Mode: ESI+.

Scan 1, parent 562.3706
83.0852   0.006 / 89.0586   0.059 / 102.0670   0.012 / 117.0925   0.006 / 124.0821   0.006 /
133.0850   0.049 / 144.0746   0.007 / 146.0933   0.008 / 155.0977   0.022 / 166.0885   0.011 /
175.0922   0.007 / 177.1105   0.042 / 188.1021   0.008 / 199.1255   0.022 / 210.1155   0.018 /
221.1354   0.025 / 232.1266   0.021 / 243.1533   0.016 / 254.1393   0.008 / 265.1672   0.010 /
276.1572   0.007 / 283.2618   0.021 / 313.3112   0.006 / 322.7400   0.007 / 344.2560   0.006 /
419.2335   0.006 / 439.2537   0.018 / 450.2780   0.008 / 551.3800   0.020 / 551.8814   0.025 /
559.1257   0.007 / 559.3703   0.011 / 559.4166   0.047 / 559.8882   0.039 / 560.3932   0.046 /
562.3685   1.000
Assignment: Low-mass fragments fit 89.0586 C4H9O2+, 83.0852 C6H11+. Possible markers: 89.0586 (polyethylene glycol unit). No formula scored well. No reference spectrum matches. It comes off at 447 s.

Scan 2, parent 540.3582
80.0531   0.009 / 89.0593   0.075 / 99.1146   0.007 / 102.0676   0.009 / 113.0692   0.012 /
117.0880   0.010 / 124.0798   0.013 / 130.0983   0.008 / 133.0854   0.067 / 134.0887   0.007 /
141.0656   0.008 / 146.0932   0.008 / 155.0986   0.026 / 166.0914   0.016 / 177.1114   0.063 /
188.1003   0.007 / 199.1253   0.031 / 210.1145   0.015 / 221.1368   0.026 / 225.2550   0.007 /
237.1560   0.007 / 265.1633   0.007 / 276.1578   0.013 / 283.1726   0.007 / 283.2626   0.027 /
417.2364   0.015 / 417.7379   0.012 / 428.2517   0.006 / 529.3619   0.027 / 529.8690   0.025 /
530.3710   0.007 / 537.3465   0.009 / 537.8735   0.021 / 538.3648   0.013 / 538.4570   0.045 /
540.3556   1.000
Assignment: Best ion formula, uncertain: C28H52NaO8+. The selected precursor is its M+1 isotope peak. It comes off at 448 s.

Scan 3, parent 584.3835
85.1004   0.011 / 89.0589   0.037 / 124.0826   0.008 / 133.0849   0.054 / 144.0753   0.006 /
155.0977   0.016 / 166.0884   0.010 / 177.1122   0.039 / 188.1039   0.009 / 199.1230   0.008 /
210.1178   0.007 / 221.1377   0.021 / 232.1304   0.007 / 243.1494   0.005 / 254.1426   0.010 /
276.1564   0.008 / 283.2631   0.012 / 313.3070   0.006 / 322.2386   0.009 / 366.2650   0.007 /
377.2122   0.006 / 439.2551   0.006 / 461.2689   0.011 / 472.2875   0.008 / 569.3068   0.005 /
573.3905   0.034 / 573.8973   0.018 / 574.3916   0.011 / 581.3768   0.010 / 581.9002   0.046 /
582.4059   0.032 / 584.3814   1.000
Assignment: Low-mass fragments fit 89.0589 C4H9O2+, 85.1004 C6H13+. Possible markers: 89.0589 (polyethylene glycol unit). No formula scored well. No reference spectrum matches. It comes off at 448 s.

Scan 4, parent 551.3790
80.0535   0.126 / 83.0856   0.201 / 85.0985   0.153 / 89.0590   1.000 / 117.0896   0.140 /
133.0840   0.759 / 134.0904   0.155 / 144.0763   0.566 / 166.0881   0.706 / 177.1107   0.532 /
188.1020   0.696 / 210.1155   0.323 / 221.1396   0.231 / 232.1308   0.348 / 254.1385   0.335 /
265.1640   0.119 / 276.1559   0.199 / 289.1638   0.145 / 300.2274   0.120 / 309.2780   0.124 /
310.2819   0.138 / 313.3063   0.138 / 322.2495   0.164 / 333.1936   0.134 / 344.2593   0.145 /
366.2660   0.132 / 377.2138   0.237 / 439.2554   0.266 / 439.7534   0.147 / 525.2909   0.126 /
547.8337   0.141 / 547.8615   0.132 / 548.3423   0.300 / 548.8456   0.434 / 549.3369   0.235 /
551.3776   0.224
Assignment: Low-mass fragments fit 144.0763 C5H10N3O2+, 89.0590 C4H9O2+, 83.0856 C6H11+. Possible markers: 89.0590 (polyethylene glycol unit). No formula scored well. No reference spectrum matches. It comes off at 448 s.

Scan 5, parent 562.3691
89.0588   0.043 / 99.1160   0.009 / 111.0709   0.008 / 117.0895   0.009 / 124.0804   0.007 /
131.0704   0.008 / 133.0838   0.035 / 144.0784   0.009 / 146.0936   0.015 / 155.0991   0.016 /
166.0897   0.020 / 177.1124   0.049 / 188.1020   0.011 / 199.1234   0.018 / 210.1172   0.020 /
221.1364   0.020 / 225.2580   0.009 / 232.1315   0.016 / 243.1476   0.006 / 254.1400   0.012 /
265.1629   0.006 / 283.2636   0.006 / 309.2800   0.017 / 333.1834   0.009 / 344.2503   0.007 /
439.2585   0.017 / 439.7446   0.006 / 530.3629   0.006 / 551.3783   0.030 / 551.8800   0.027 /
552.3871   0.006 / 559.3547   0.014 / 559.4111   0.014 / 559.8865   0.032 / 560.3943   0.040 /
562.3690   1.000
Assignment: Low-mass fragments fit 131.0704 C6H11O3+, 99.1160 C7H15+, 89.0588 C4H9O2+. Possible markers: 89.0588 (polyethylene glycol unit). No formula scored well. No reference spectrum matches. It comes off at 449 s.

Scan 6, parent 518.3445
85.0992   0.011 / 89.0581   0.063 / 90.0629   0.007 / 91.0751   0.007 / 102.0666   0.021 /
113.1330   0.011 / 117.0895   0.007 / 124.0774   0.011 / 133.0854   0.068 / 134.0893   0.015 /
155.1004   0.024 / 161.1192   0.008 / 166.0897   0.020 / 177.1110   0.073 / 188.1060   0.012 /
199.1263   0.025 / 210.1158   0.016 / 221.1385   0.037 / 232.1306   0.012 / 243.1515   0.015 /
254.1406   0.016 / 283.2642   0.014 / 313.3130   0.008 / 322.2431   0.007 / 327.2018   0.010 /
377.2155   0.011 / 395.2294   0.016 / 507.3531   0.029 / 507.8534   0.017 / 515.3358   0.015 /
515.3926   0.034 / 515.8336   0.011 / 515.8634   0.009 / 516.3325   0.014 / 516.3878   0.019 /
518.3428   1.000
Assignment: Low-mass fragments fit 133.0854 C6H13O3+, 91.0751 C4H11O2+. Possible markers: 133.0854 (polyethylene glycol unit). No formula scored well. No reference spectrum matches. It comes off at 449 s.

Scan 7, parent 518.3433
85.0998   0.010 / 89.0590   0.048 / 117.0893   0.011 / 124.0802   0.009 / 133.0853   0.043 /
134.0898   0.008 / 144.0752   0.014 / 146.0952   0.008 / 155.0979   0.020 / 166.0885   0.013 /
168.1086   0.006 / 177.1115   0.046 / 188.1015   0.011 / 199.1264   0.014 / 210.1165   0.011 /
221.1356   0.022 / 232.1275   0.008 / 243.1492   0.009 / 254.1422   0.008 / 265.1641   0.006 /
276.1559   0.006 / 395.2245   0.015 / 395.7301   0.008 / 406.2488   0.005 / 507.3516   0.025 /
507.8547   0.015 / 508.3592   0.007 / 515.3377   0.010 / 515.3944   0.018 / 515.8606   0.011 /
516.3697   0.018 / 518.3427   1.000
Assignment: Low-mass fragments fit 146.0952 C10H12N+, 133.0853 C6H13O3+, 89.0590 C4H9O2+. Possible markers: 133.0853 (polyethylene glycol unit), 89.0590 (polyethylene glycol unit). No formula scored well. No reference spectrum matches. It comes off at 450 s.

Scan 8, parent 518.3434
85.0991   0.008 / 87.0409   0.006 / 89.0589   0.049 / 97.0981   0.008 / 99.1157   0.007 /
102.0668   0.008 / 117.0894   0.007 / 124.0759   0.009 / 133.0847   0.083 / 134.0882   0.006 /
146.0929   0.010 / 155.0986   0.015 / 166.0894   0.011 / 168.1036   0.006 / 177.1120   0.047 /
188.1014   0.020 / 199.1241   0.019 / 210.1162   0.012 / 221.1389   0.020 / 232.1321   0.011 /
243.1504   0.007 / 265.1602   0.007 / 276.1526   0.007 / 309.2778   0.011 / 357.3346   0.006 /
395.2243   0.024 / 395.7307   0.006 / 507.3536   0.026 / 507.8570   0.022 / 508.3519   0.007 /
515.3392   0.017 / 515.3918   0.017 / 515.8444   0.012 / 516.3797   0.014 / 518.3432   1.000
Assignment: Low-mass fragments fit 99.1157 C7H15+, 89.0589 C4H9O2+. Possible markers: 89.0589 (polyethylene glycol unit). No formula scored well. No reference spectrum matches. It comes off at 450 s.

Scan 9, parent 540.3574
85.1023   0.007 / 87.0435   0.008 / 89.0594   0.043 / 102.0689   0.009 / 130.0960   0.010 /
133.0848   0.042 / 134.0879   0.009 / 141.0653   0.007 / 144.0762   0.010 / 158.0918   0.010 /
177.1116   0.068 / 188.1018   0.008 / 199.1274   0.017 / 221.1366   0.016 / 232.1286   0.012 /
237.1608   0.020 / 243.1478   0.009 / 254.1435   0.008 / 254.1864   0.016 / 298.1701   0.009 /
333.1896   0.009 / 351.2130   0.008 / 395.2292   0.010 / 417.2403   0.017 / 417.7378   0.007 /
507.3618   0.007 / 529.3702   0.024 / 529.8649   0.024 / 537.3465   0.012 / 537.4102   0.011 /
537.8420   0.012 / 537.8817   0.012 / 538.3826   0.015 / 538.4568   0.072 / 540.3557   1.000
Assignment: Low-mass fragments fit 158.0918 C6H12N3O2+, 144.0762 C5H10N3O2+, 141.0653 C6H9N2O2+, 89.0594 C4H9O2+, 87.0435 C4H7O2+. Possible markers: 89.0594 (polyethylene glycol unit). No formula scored well. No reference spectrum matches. It comes off at 451 s.

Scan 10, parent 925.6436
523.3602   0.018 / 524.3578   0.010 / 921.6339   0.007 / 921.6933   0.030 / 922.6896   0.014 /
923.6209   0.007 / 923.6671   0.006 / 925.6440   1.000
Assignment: Best ion formula, uncertain: C46H94NaO16+. Another ion of the same compound would help confirm this. It comes off at 451 s.

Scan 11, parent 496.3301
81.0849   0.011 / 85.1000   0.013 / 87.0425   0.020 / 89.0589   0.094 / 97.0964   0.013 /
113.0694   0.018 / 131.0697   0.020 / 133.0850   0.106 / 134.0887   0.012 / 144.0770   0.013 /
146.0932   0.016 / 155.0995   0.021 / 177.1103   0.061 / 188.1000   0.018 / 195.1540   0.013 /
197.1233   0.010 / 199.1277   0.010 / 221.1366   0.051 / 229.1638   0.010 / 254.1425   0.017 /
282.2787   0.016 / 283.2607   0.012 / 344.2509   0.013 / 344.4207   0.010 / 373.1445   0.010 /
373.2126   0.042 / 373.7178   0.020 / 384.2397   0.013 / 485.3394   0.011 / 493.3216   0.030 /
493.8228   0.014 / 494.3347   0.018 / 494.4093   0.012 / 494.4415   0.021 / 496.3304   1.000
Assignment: Low-mass fragments fit 131.0697 C6H11O3+, 89.0589 C4H9O2+. Possible markers: 89.0589 (polyethylene glycol unit). No formula scored well. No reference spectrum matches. It comes off at 451 s.

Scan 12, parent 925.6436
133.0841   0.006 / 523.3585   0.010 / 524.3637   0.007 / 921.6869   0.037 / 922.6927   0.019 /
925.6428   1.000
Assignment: Best ion formula, uncertain: C46H94NaO16+. Another ion of the same compound would help confirm this. It comes off at 452 s.

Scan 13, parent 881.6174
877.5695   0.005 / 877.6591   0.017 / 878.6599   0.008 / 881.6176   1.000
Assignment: Best ion formula, uncertain: C44H90NaO15+. Another ion of the same compound would help confirm this. It comes off at 452 s.

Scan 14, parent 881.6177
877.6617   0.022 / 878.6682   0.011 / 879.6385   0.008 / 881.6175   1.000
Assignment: Best ion formula, uncertain: C44H90NaO15+. Another ion of the same compound would help confirm this. It comes off at 453 s.

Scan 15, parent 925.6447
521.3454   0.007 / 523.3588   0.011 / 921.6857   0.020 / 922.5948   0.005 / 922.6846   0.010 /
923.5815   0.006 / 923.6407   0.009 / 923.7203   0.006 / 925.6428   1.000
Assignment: Best ion formula, uncertain: C46H94NaO16+. Another ion of the same compound would help confirm this. It comes off at 453 s.

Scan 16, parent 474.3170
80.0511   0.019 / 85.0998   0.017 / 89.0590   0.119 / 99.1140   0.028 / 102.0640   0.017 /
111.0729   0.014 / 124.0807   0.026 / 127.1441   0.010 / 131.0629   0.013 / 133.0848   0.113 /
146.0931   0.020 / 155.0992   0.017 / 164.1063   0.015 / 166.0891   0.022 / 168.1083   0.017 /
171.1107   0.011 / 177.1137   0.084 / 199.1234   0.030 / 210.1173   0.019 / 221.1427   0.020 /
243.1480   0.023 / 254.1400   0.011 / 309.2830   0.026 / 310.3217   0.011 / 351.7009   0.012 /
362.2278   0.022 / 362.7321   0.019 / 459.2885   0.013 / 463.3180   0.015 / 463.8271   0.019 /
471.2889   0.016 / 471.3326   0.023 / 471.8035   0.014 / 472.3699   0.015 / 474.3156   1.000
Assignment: Low-mass fragments fit 164.1063 C10H14NO+, 89.0590 C4H9O2+. Possible markers: 89.0590 (polyethylene glycol unit). No formula scored well. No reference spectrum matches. It comes off at 453 s.
